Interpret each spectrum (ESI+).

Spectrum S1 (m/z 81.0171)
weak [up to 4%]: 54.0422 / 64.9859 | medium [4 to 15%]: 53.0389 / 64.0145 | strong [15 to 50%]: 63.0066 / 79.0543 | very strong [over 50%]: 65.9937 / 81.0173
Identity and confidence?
Mass differences fit H2O to 63.0066. Elutes at 15.3 min.

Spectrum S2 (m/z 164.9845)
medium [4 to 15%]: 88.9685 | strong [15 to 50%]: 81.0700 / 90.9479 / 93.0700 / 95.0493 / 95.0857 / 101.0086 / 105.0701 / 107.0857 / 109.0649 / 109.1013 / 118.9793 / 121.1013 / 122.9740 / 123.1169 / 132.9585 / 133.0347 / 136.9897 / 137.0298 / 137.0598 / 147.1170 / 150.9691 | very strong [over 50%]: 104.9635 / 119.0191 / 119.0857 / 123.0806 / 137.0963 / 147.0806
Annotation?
Reads as iron adduct ion (FeC3H9O4+). This scan alone may not settle the call. (p = 0.95). Elutes at 15.3 min.

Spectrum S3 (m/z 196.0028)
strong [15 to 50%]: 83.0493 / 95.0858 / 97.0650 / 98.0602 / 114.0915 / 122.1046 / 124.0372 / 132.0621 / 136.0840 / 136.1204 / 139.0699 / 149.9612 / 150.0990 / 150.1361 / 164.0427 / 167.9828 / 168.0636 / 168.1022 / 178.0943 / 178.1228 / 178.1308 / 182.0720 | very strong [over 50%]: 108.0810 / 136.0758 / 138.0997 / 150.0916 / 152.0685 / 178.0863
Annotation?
Reads as iron adduct ion (FeC4H12O5+). This scan alone may not settle the call. (p = 0.95). Elutes at 15.4 min.

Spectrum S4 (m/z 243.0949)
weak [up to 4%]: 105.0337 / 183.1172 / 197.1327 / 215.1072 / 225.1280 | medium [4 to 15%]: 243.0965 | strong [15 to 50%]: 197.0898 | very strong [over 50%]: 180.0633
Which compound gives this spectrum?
Ion formula probably C8H14F3N2O3+. Class: Carboxylic acids and derivatives. This scan alone may not settle the call. (p = 0.69). Elutes at 15.4 min.
Candidates for C8H13F3N2O3 [M+H]+, with the chance of each: N(6)-trifluoroacetyl-lysine, NC(CCCCNC(=O)C(F)(F)F)C(=O)O: 0.28; not listed: 0.72
Peak assignments: 180.0633 C7H9F3NO+ (loss of CH5NO2); 197.0898 C7H12F3N2O+ (loss of CH2O2); 243.0965 precursor

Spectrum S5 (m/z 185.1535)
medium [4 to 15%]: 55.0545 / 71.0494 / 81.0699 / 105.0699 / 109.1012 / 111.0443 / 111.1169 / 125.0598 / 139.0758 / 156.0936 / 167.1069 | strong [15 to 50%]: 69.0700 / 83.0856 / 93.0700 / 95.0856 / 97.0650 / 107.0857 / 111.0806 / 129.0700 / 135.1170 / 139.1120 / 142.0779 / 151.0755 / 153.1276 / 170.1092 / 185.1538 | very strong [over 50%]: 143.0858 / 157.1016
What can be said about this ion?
Ion C11H21O2+, likely [M+H]+ of C11H20O2; structure open. Elutes at 15.3 min.

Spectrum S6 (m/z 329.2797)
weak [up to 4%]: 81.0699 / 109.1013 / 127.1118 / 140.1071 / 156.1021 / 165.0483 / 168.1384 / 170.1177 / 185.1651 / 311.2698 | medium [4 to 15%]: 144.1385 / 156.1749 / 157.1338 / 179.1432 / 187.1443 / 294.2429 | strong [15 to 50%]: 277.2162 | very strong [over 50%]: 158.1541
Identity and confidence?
Ion formula probably C18H37N2O3+. Another ion of the same compound would help confirm this. (p = 0.88). Elutes at 15.4 min.
Peak assignments: 144.1385 C8H18NO+; 156.1749 C10H22N+; 157.1338 C8H17N2O+; 158.1541 C9H20NO+; 179.1432 C12H19O+; 187.1443 C9H19N2O2+; 294.2429 C18H32NO2+ (loss of H2O + NH3)

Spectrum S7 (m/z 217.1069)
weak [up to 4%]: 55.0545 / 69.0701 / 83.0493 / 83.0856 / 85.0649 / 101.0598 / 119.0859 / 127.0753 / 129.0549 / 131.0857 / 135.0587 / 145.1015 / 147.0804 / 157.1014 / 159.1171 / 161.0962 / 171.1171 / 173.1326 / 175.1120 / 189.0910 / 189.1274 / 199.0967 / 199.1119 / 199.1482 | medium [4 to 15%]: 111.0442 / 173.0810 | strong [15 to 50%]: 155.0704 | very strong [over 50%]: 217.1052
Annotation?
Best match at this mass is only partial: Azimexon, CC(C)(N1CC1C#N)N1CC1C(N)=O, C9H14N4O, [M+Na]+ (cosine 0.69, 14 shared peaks). Ranked ion formulas (unconfirmed): C10H17O5+ 0.83. Top candidate: [M+H]+ of C10H16O5. Under C10H17O5+: peaks explained: 199.0967 C10H15O4+, 173.0810 C8H13O4+, 155.0704 C8H11O3+, 129.0549 C6H9O3+, 111.0442 C6H7O2+, 101.0598 C5H9O2+, 85.0649 C5H9O+, 83.0856 C6H11+, 83.0493 C5H7O+, 69.0701 C5H9+, 55.0545 C4H7+. Elutes at 15.4 min.

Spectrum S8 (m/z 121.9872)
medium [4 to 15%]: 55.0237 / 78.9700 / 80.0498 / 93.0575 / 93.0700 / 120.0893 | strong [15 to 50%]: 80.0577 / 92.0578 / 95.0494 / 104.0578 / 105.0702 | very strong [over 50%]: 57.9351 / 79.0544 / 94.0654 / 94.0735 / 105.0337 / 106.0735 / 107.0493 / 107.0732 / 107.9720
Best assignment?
Unassigned. Elutes at 15.3 min.

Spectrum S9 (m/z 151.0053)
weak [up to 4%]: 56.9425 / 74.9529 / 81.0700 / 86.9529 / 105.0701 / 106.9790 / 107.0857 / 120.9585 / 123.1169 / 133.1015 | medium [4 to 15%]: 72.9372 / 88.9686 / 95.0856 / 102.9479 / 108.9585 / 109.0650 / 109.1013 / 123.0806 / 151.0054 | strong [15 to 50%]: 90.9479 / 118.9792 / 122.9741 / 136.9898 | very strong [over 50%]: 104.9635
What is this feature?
Likely inorganic or metal-containing ion. (p = 0.80). Elutes at 15.3 min.

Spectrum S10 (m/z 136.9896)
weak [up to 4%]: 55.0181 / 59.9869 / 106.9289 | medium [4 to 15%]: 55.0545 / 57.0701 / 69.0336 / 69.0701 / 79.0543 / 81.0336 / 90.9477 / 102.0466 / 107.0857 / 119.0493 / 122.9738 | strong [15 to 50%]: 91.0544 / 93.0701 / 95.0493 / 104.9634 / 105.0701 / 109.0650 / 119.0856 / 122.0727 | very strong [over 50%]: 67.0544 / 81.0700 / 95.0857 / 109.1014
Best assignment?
Reads as iron adduct ion (FeC2H9O3+). This scan alone may not settle the call. (p = 0.95). Elutes at 15.4 min.

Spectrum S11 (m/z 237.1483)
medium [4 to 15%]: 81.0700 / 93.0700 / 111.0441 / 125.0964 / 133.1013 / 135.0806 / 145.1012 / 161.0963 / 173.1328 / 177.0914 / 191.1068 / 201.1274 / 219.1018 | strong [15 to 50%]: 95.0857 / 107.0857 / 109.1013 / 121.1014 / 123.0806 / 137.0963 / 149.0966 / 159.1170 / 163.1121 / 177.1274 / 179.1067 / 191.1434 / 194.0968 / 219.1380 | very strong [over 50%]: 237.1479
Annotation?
Ion C14H21O3+, likely [M+H]+ of C14H20O3; structure open. (p = 0.77). Elutes at 15.4 min.
Peak assignments: 81.0700 C6H9+; 93.0700 C7H9+; 95.0857 C7H11+; 107.0857 C8H11+; 109.1013 C8H13+; 111.0441 C6H7O2+; 121.1014 C9H13+; 123.0806 C8H11O+; 125.0964 C8H13O+; 133.1013 C10H13+; 135.0806 C9H11O+; 137.0963 C9H13O+; 145.1012 C11H13+ (loss of C3H8O3); 149.0966 C10H13O+ (loss of C4H8O2); 159.1170 C12H15+ (loss of C2H6O3); 161.0963 C11H13O+ (loss of C3H8O2); 163.1121 C11H15O+ (loss of C3H6O2); 173.1328 C13H17+ (loss of CH2O2 + H2O); 177.0914 C11H13O2+ (loss of C3H8O); 177.1274 C12H17O+ (loss of C2H4O2); 179.1067 C11H15O2+ (loss of C3H6O); 191.1068 C12H15O2+ (loss of C2H6O); 191.1434 C13H19O+ (loss of CH2O2); 201.1274 C14H17O+ (loss of 2 H2O); 219.1380 C14H19O2+ (loss of H2O); 237.1479 precursor

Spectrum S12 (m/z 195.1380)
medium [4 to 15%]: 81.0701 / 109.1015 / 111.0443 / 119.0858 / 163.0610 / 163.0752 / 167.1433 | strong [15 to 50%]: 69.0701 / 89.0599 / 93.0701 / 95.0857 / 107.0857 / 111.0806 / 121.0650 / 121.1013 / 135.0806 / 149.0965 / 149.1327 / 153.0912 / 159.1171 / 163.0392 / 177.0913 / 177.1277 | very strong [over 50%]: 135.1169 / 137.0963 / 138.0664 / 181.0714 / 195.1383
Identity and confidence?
Ion C12H19O2+, likely [M+H]+ of C12H18O2; structure open. (p = 0.86). Elutes at 15.4 min.
Peak assignments: 69.0701 C5H9+; 81.0701 C6H9+; 93.0701 C7H9+; 95.0857 C7H11+; 107.0857 C8H11+ (loss of C4H8O2); 109.1015 C8H13+ (loss of C4H6O2); 111.0443 C6H7O2+ (loss of C6H12); 111.0806 C7H11O+ (loss of C5H8O); 119.0858 C9H11+ (loss of C3H8O2); 121.0650 C8H9O+ (loss of C4H10O); 121.1013 C9H13+ (loss of C3H6O2); 135.0806 C9H11O+ (loss of C3H8O); 135.1169 C10H15+ (loss of C2H4O2); 137.0963 C9H13O+ (loss of C3H6O); 149.0965 C10H13O+ (loss of C2H6O); 149.1327 C11H17+ (loss of CH2O2); 153.0912 C9H13O2+ (loss of C3H6); 159.1171 C12H15+ (loss of 2 H2O); 167.1433 C11H19O+ (loss of CO); 177.1277 C12H17O+ (loss of H2O); 195.1383 precursor

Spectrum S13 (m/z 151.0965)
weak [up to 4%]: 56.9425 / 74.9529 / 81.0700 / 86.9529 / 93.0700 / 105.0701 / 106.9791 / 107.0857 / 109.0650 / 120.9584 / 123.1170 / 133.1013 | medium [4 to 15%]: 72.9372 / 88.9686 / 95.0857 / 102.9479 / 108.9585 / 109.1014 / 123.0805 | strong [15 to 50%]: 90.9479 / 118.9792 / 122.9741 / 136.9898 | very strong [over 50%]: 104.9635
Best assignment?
Ion C6H15O4+, likely [M+H]+ of C6H14O4; structure open. Some main peaks are unassigned, so the spectrum may be mixed. Elutes at 15.3 min.

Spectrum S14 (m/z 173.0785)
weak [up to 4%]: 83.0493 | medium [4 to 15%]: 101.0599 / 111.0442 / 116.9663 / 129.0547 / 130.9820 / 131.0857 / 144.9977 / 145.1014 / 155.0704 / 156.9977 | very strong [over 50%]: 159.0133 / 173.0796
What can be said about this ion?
Ion formula probably C6H14NaO4+. Another ion of the same compound would help confirm this. Elutes at 15.4 min.

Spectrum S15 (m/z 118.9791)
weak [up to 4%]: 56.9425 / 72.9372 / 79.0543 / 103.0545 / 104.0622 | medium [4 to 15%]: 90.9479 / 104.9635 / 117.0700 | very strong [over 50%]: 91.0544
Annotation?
Unassigned. Elutes at 15.4 min.

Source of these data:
Mass spectrometer: Q Exactive HF
Sample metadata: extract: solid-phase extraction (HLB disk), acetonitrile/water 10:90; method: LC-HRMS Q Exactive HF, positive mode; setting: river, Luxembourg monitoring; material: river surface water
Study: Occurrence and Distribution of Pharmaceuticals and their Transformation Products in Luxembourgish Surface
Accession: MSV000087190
